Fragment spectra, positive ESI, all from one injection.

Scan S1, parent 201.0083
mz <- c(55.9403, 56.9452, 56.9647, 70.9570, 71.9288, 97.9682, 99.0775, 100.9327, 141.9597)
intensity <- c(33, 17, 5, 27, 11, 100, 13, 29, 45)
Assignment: Likely inorganic or metal-containing ion. Retention 7 s.

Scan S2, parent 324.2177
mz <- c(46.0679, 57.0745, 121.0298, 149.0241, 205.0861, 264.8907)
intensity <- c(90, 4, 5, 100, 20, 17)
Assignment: Likely formula C18H26O4 ([M+NH4]+, ion C18H30NO4+). Some main peaks are unassigned, so the spectrum may be mixed. Retention 9 s.

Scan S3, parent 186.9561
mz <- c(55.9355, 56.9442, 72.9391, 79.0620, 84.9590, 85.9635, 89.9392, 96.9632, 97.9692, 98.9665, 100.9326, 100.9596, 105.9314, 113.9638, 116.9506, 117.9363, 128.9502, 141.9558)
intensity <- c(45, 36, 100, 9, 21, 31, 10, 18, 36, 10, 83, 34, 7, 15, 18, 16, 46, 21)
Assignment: Likely inorganic or metal-containing ion. Retention 9 s.

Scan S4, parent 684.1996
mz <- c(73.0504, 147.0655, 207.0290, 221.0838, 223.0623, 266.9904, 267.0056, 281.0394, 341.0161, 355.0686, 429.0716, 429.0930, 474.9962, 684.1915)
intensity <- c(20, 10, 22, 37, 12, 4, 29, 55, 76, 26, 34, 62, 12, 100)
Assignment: Likely siloxane background ion. Retention 32 s.

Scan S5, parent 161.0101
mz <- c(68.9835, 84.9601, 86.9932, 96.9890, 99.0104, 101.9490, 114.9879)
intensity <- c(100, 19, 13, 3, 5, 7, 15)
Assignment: Likely inorganic or metal-containing ion. Retention 33 s.

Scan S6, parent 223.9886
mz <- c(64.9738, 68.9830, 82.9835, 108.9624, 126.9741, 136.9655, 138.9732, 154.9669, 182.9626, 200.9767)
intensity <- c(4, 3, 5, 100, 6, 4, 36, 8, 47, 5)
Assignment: Likely inorganic or metal-containing ion. Retention 34 s.

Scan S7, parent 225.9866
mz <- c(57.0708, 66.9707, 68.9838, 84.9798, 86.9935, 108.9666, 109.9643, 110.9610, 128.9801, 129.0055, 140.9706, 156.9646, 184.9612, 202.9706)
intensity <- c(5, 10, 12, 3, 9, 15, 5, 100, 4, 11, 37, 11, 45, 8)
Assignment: Likely inorganic or metal-containing ion. Retention 34 s.

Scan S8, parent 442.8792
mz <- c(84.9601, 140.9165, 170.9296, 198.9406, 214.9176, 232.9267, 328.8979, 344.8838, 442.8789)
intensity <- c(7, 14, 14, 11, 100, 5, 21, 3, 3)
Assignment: Likely inorganic or metal-containing ion. Retention 34 s.

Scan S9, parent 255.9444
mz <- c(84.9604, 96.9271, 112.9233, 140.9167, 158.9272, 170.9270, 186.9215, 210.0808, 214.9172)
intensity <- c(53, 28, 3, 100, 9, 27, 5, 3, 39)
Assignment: Likely inorganic or metal-containing ion. Retention 35 s.

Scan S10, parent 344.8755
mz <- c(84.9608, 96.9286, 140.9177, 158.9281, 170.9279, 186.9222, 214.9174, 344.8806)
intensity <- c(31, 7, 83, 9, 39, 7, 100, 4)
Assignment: Likely inorganic or metal-containing ion. Retention 36 s.

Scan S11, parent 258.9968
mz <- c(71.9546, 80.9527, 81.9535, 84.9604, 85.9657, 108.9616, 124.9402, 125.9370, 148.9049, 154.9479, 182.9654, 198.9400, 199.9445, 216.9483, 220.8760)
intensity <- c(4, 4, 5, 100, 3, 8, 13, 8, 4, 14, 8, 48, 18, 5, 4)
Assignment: Likely inorganic or metal-containing ion. Retention 36 s.

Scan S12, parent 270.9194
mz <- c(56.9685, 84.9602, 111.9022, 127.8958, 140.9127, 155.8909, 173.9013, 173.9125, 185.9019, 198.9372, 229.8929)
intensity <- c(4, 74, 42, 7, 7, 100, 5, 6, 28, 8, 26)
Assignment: Likely inorganic or metal-containing ion. Retention 36 s.

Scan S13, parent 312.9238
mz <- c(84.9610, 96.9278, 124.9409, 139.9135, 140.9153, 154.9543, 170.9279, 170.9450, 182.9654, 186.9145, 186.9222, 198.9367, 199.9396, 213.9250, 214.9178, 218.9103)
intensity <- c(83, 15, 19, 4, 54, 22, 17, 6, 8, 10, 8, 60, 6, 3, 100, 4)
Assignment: Likely inorganic or metal-containing ion. Retention 36 s.

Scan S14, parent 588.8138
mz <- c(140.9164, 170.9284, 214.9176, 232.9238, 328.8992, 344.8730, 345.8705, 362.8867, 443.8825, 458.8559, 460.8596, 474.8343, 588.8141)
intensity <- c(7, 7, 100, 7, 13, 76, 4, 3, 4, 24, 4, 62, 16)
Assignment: Likely inorganic or metal-containing ion. Retention 36 s.

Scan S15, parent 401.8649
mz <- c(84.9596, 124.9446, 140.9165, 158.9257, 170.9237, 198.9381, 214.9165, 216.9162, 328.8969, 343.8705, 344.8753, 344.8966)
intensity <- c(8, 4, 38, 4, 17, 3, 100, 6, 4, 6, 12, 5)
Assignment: Likely inorganic or metal-containing ion. Retention 37 s.

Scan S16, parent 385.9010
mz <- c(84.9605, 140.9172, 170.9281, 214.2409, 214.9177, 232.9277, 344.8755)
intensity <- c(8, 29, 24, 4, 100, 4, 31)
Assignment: Likely inorganic or metal-containing ion. Retention 37 s.

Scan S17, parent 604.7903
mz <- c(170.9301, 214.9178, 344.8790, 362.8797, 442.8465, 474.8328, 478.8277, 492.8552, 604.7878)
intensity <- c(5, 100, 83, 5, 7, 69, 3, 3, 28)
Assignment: Likely inorganic or metal-containing ion. Retention 37 s.

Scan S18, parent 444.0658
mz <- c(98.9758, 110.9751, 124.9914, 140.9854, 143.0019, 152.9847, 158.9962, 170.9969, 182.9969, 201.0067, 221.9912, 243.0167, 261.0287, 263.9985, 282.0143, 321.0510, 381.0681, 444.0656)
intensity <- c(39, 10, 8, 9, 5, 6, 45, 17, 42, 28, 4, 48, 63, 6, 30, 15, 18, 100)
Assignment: Neutral losses: C6H10O5 to 282.0143. Retention 39 s.

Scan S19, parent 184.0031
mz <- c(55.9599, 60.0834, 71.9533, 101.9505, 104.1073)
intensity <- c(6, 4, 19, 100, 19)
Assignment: Likely inorganic or metal-containing ion. Retention 40 s.

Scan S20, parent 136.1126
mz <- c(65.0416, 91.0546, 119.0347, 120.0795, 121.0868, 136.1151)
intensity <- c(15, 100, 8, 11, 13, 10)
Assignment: Neutral losses: C2H7N to 91.0546. Formula candidates: C9H14N+ (44% of fragment height). Top candidate: [M+H]+ of C9H13N. Under C9H14N+: main product ions: 120.0795 C8H10N+, 91.0546 C7H7+. Retention 41 s.

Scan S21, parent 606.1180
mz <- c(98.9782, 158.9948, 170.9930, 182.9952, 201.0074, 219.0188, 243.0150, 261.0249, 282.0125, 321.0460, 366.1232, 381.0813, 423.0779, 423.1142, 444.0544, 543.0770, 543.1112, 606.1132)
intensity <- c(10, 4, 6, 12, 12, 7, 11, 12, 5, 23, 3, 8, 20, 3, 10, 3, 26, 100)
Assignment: Neutral losses: C12H20O10 to 282.0125. Retention 42 s.

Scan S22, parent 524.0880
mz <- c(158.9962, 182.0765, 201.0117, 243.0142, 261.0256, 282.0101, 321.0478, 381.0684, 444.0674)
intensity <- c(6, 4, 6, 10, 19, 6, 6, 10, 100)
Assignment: Formula candidates: C26H17F3N3O4S+ (100% of fragment height). Retention 43 s.

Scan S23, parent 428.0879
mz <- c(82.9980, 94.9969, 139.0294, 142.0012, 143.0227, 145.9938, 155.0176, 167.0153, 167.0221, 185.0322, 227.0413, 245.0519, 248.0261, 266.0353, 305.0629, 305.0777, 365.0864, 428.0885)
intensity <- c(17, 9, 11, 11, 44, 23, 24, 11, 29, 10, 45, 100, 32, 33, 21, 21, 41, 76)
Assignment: Neutral losses: C6H10O5 to 266.0353, C6H12O6 to 248.0261. Retention 45 s.

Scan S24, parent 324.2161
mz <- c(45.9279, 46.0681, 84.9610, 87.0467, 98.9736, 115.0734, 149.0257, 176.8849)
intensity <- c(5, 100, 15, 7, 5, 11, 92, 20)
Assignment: Tentative composition C18H30NO4+. This scan alone may not settle the call. Some main peaks are unassigned, so the spectrum may be mixed. Retention 54 s.

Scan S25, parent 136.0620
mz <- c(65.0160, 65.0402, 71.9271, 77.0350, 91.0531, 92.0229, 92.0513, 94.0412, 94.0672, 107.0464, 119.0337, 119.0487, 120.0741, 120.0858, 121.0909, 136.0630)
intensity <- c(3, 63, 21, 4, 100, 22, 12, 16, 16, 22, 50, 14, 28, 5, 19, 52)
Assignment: Tentative composition C5H6N5+. Some main peaks are unassigned, so the spectrum may be mixed. Retention 58 s.

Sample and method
Source given for the study: unidentified soil organisms
MS platform: TripleTOF 5600
Material: soil
Method: positive mode, TripleTOF 5600
Data set: Nitrogen deposition soil samples
